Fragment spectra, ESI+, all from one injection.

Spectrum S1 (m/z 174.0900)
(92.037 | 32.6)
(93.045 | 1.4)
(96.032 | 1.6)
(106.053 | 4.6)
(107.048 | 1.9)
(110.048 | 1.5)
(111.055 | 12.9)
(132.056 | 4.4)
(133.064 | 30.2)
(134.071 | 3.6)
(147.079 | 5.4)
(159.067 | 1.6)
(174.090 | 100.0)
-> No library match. Formula: undetermined. Losses from the precursor: HCN to 147.079. Fragments with one fitting formula: 134.071 C7H8N3+, 132.056 C7H6N3+. Retention time: 12.4 min.

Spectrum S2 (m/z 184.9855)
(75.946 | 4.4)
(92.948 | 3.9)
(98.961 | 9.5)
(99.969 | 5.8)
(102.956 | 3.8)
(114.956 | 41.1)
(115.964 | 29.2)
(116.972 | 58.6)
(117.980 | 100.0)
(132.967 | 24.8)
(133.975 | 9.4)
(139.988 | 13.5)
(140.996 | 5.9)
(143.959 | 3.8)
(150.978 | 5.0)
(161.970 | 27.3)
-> Reads as inorganic or metal-containing ion. Confidence 0.80. Retention time: 12.5 min.

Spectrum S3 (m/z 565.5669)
(237.080 | 14.9)
(281.295 | 31.0) C18H37N2+
(282.279 | 100.0) C18H36NO+
(299.306 | 23.2) C18H39N2O+
(309.327 | 28.7) C20H41N2+
(310.311 | 95.5) C20H40NO+
(327.338 | 25.4) C20H43N2O+
(565.565 | 14.8) C36H73N2O2+ (precursor)
-> Likely N-[2-(hexadecanoylamino)ethyl]octadecanamide, CCCCCCCCCCCCCCCCCC(=O)NCCNC(=O)CCCCCCCCCCCCCCC or a close isomer (C36H72N2O2, [M+H]+). Class: Fatty Acyls. Confidence 0.73. Retention time: 12.5 min.
Structure candidates for C36H72N2O2 [M+H]+, most likely first: N-[2-(hexadecanoylamino)ethyl]octadecanamide, CCCCCCCCCCCCCCCCCC(=O)NCCNC(=O)CCCCCCCCCCCCCCC, p=0.73; something else, p=0.27

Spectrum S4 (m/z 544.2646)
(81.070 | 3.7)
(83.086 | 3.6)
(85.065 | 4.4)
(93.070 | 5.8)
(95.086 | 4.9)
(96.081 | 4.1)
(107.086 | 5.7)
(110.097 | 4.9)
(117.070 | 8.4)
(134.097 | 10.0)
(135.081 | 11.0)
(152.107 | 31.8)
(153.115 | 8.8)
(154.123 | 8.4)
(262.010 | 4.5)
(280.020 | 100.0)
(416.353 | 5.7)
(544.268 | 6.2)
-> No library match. Formula: undetermined. Fragments with one fitting formula: 154.123 C9H16NO+, 152.107 C9H14NO+, 135.081 C9H11O+, 134.097 C9H12N+, 117.070 C9H9+, 107.086 C8H11+, 93.070 C7H9+. Retention time: 12.6 min.

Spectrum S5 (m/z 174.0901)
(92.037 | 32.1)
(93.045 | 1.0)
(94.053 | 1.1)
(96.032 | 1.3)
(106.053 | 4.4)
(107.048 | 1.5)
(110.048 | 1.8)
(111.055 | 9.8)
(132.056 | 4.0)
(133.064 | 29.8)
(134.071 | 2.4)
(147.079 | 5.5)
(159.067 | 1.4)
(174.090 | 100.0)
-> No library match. Formula: undetermined. Losses from the precursor: HCN to 147.079. Fragments with one fitting formula: 134.071 C7H8N3+, 132.056 C7H6N3+. Retention time: 12.6 min.

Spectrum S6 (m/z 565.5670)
(281.295 | 31.9) C18H37N2+
(282.279 | 93.3) C18H36NO+
(299.306 | 29.2) C18H39N2O+
(309.327 | 29.3) C20H41N2+
(310.311 | 100.0) C20H40NO+
(327.337 | 24.0) C20H43N2O+
(565.565 | 19.6) C36H73N2O2+ (precursor)
-> Likely N-[2-(hexadecanoylamino)ethyl]octadecanamide, CCCCCCCCCCCCCCCCCC(=O)NCCNC(=O)CCCCCCCCCCCCCCC or a close isomer (C36H72N2O2, [M+H]+). Confidence 0.73. Retention time: 12.6 min.
Structure candidates for C36H72N2O2 [M+H]+, most likely first: N-[2-(hexadecanoylamino)ethyl]octadecanamide, CCCCCCCCCCCCCCCCCC(=O)NCCNC(=O)CCCCCCCCCCCCCCC, p=0.73; something else, p=0.27

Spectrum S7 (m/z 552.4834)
(83.086 | 4.7) C6H11+
(85.101 | 100.0) C6H13+
(89.060 | 4.5)
(97.101 | 9.4) C7H13+
(99.117 | 11.7) C7H15+
(101.096 | 4.9) C6H13O+
(111.117 | 5.5) C8H15+
(113.133 | 7.1) C8H17+
(117.091 | 40.7) C6H13O2+
(127.148 | 3.8)
(169.195 | 7.2) C12H25+
(175.133 | 8.1) C9H19O3+
(227.237 | 23.9) C15H31O+
(285.279 | 33.8) C18H37O2+
(313.311 | 3.4)
(355.072 | 4.1)
(535.456 | 5.2) C30H63O7+ (loss of NH3)
-> Tentatively CCCCCCCCCCCCOCC(C)OCC(C)OCC(C)OCC(C)OCC(C)OCC(C)O or a related isomer (C30H62O7, [M+NH4]+). Confidence 0.53. Retention time: 12.7 min.
Structure candidates for C30H62O7 [M+NH4]+, most likely first: CCCCCCCCCCCCOCC(C)OCC(C)OCC(C)OCC(C)OCC(C)OCC(C)O, p=0.53; something else, p=0.47

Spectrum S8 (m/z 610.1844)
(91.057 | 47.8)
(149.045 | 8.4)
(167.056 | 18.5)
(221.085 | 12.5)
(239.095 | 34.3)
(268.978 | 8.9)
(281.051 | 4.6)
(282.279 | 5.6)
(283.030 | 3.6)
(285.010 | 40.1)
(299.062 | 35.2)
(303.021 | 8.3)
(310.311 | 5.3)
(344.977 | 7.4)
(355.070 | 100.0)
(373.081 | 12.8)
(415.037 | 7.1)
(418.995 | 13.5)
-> Reads as siloxane background ion. Confidence 0.95. Retention time: 12.7 min.

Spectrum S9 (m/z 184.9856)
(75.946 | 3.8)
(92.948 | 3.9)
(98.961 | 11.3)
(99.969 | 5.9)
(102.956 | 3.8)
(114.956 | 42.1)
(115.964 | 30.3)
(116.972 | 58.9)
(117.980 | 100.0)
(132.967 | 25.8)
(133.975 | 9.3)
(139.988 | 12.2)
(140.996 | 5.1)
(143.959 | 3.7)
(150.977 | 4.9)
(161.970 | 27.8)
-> Reads as inorganic or metal-containing ion. Confidence 0.80. Retention time: 12.7 min.

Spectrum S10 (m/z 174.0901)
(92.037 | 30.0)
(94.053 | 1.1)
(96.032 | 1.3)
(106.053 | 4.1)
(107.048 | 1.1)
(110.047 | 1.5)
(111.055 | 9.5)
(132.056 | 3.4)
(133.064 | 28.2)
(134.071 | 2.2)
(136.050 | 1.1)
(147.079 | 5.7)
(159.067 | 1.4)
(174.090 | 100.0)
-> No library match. Formula: undetermined. Losses from the precursor: HCN to 147.079. Fragments with one fitting formula: 134.071 C7H8N3+, 132.056 C7H6N3+. Retention time: 12.7 min.

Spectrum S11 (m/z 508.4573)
(83.086 | 6.4) C6H11+
(85.101 | 100.0) C6H13+
(97.101 | 13.0) C7H13+
(99.117 | 13.0) C7H15+
(103.075 | 14.2) C5H11O2+
(111.117 | 9.4) C8H15+
(113.133 | 7.1) C8H17+
(117.091 | 25.1) C6H13O2+
(161.118 | 5.1) C8H17O3+
(197.227 | 7.4) C14H29+
(244.227 | 4.8) C14H30NO2+
(255.269 | 15.0) C17H35O+
(313.310 | 16.0)
(372.168 | 4.9)
(444.153 | 5.5)
(450.502 | 5.3)
(457.496 | 4.2)
(462.160 | 6.1)
-> Tentative composition C28H62NO6+. A better scan would help confirm this. Confidence 0.80. Retention time: 12.7 min.
Structure candidates for C28H58O6 [M+NH4]+, most likely first: 2-[2-[2-[2-(2-octadecoxyethoxy)ethoxy]ethoxy]ethoxy]ethanol, CCCCCCCCCCCCCCCCCCOCCOCCOCCOCCOCCO, p=0.23; something else, p=0.77

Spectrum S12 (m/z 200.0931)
(81.045 | 3.5)
(105.045 | 3.5)
(109.040 | 33.1)
(118.040 | 57.0) C6H4N3+ (loss of C4H6N2)
(120.056 | 3.3)
(122.071 | 4.3) C6H8N3+ (loss of C4H2N2)
(132.056 | 11.6) C7H6N3+ (loss of C3H4N2)
(133.064 | 19.2) C7H7N3+•
(136.051 | 100.0)
(159.067 | 70.0) C8H7N4+ (loss of C2H3N)
(160.075 | 85.8) C8H8N4+•
(173.083 | 12.3) C9H9N4+ (loss of HCN)
(177.077 | 3.2)
(200.093 | 85.1) C10H10N5+ (precursor)
-> The ion is C10H10N5+. Confidence 0.93. Retention time: 12.8 min.

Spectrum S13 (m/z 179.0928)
(81.045 | 8.6) C4H5N2+ (loss of C4H6N2O)
(95.060 | 21.7) C5H7N2+ (loss of C3H4N2O)
(96.056 | 6.3) C4H6N3+ (loss of C4H5NO)
(97.040 | 5.0) C4H5N2O+ (loss of C4H6N2)
(97.076 | 8.5) C5H9N2+ (loss of C3H2N2O)
(110.071 | 5.3) C5H8N3+ (loss of C3H3NO)
(111.092 | 5.7) C6H11N2+ (loss of C2N2O)
(120.056 | 4.5) C6H6N3+ (loss of C2H5NO)
(121.076 | 5.1) C7H9N2+ (loss of CH2N2O)
(122.071 | 5.2) C6H8N3+ (loss of C2H3NO)
(136.087 | 9.7) C7H10N3+ (loss of HNCO)
(137.082 | 100.0) C6H9N4+ (loss of C2H2O)
(137.107 | 4.9)
(138.067 | 4.6) C6H8N3O+ (loss of C2H3N)
(138.103 | 13.2)
(161.083 | 8.3) C8H9N4+ (loss of H2O)
(162.103 | 10.7)
(179.093 | 27.1) C8H11N4O+ (precursor)
-> Ion C8H11N4O+, likely [M+H]+ of C8H10N4O; structure open. Confidence 0.82. Retention time: 12.8 min.

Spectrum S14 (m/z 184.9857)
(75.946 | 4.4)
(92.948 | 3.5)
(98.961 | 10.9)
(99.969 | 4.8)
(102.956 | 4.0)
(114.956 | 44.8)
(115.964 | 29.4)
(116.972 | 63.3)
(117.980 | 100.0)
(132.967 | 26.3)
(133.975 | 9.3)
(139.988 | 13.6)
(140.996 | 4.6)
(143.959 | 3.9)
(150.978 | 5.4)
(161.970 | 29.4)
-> Reads as inorganic or metal-containing ion. Confidence 0.80. Retention time: 12.8 min.

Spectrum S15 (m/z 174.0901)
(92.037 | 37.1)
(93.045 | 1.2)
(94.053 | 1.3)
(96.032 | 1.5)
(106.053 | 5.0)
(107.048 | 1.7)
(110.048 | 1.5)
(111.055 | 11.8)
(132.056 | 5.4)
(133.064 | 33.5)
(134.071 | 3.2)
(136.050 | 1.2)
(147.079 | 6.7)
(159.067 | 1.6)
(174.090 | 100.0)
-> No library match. Formula: undetermined. Losses from the precursor: HCN to 147.079. Fragments with one fitting formula: 134.071 C7H8N3+, 132.056 C7H6N3+. Retention time: 12.8 min.

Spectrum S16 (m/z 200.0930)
(77.014 | 3.4)
(81.070 | 3.4)
(109.040 | 32.8)
(118.040 | 50.6) C6H4N3+ (loss of C4H6N2)
(120.056 | 3.2)
(122.071 | 3.4)
(132.056 | 12.1) C7H6N3+ (loss of C3H4N2)
(133.063 | 18.5) C7H7N3+•
(136.051 | 100.0)
(150.066 | 3.3)
(158.071 | 3.1)
(159.067 | 73.3) C8H7N4+ (loss of C2H3N)
(160.074 | 88.2) C8H8N4+•
(173.082 | 13.0) C9H9N4+ (loss of HCN)
(177.077 | 6.5)
(200.093 | 85.3) C10H10N5+ (precursor)
-> The ion is C10H10N5+. Confidence 0.93. Retention time: 12.9 min.

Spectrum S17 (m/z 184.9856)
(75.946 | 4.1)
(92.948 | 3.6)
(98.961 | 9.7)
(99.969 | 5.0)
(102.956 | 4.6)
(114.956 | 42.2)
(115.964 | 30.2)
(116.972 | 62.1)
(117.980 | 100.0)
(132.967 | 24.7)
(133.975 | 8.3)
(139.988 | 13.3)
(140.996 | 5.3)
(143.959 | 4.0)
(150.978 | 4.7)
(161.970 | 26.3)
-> Reads as inorganic or metal-containing ion. Confidence 0.80. Retention time: 12.9 min.

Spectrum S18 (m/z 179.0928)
(81.045 | 7.9) C4H5N2+ (loss of C4H6N2O)
(95.060 | 22.9) C5H7N2+ (loss of C3H4N2O)
(96.055 | 4.9) C4H6N3+ (loss of C4H5NO)
(97.040 | 5.6) C4H5N2O+ (loss of C4H6N2)
(97.076 | 9.7) C5H9N2+ (loss of C3H2N2O)
(110.071 | 8.0) C5H8N3+ (loss of C3H3NO)
(111.092 | 5.7) C6H11N2+ (loss of C2N2O)
(120.056 | 4.9) C6H6N3+ (loss of C2H5NO)
(121.076 | 6.2) C7H9N2+ (loss of CH2N2O)
(122.071 | 5.5) C6H8N3+ (loss of C2H3NO)
(124.087 | 4.4) C6H10N3+ (loss of C2HNO)
(136.087 | 10.7) C7H10N3+ (loss of HNCO)
(137.082 | 100.0) C6H9N4+ (loss of C2H2O)
(137.106 | 5.5)
(138.103 | 15.9)
(161.083 | 7.6) C8H9N4+ (loss of H2O)
(162.103 | 13.2)
(179.093 | 32.0) C8H11N4O+ (precursor)
-> Ion C8H11N4O+, likely [M+H]+ of C8H10N4O; structure open. Confidence 0.81. Retention time: 12.9 min.

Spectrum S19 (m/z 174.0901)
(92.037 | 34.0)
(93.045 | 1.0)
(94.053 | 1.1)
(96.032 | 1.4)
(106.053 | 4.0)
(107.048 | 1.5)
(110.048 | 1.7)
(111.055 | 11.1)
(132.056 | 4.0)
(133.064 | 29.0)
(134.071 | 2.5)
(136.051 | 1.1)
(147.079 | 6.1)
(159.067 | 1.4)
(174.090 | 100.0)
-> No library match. Formula: undetermined. Losses from the precursor: HCN to 147.079. Fragments with one fitting formula: 134.071 C7H8N3+, 132.056 C7H6N3+. Retention time: 12.9 min.

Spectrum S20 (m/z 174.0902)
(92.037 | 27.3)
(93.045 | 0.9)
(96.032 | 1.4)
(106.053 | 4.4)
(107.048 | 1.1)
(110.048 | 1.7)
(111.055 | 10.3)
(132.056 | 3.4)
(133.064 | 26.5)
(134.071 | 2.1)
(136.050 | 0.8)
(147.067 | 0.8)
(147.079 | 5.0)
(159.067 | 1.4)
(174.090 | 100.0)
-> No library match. Formula: undetermined. Losses from the precursor: HCN to 147.079. Fragments with one fitting formula: 134.071 C7H8N3+, 132.056 C7H6N3+. Retention time: 13.0 min.

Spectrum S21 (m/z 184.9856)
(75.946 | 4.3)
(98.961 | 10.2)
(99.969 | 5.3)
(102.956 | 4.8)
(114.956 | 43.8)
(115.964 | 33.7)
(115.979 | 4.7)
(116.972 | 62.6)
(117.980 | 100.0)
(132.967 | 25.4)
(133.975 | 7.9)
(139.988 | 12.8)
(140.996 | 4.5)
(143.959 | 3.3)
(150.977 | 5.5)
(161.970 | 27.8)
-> Reads as inorganic or metal-containing ion. Confidence 0.80. Retention time: 13.0 min.

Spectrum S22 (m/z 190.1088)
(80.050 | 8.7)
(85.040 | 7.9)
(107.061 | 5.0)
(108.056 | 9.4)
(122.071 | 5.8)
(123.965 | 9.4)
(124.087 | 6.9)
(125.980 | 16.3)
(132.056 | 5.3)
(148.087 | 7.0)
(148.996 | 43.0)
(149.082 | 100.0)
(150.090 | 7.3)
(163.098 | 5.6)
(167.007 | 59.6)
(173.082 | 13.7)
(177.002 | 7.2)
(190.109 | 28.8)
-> The ion is C9H12N5+. A better scan would help confirm this. Retention time: 13.1 min.

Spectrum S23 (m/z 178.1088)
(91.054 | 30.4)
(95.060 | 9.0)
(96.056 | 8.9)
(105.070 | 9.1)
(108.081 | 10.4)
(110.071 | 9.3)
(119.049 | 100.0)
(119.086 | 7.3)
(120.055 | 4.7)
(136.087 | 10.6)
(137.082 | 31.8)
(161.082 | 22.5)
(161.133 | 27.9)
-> The ion is C8H12N5+. Retention time: 13.1 min.

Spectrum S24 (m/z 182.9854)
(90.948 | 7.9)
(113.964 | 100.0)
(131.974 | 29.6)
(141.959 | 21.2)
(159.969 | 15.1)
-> Reads as inorganic or metal-containing ion. Confidence 0.80. Retention time: 13.1 min.

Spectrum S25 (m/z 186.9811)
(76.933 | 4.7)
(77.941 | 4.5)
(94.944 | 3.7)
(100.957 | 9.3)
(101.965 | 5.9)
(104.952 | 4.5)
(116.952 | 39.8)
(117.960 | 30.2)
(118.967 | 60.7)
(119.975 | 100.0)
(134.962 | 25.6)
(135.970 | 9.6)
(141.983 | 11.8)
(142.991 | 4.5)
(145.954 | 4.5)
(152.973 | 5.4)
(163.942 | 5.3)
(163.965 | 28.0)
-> Reads as inorganic or metal-containing ion. Confidence 0.80. Retention time: 13.1 min.

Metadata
Source given for the study: environmental samples
Acquired on: Q Exactive
Preparation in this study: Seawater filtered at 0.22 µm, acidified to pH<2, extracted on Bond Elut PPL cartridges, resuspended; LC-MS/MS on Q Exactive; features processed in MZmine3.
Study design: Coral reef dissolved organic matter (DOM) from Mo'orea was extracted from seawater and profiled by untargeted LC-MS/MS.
Material: seawater DOM (PPL extract)
Method: Q Exactive LC-MS/MS, PPL extract
Setting: coral reef, Mo'orea
Dataset: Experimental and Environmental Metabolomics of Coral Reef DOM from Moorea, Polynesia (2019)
